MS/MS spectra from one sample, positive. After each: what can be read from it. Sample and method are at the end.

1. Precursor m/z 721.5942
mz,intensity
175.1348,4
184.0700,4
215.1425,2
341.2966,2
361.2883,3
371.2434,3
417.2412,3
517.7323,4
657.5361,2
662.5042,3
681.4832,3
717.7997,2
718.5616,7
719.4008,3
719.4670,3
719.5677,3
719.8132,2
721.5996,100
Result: Unassigned. It comes off at 13.8 min.

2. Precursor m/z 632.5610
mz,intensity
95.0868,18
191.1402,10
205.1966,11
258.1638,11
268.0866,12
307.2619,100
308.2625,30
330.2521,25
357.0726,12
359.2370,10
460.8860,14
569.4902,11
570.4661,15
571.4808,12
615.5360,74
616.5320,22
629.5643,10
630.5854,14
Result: Tentative composition C40H74NO4+. It comes off at 14.3 min.
Peaks: 616.5320 C39H70NO4+ loss of CH4; 615.5360 C40H71O4+ loss of NH3; 569.4902 C38H65O3+ loss of C2H9NO; 307.2619 C20H35O2+; 205.1966 C15H25+; 95.0868 C7H11+

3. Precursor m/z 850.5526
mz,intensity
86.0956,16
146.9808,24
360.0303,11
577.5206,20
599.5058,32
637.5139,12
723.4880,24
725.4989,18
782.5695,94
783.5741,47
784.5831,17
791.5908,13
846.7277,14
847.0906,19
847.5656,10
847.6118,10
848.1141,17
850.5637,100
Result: Unassigned. It comes off at 14.0 min.

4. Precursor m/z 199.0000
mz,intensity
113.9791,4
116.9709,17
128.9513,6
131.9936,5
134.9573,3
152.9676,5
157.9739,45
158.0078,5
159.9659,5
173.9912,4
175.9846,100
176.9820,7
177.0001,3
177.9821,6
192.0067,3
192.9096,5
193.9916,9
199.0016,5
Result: Reads as inorganic or metal-containing ion. It comes off at 14.7 min.

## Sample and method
Acquired on: maXis
This injection: run type: blank
Title: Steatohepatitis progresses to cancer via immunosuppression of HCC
Tags: HCC, NAFLD, NASH
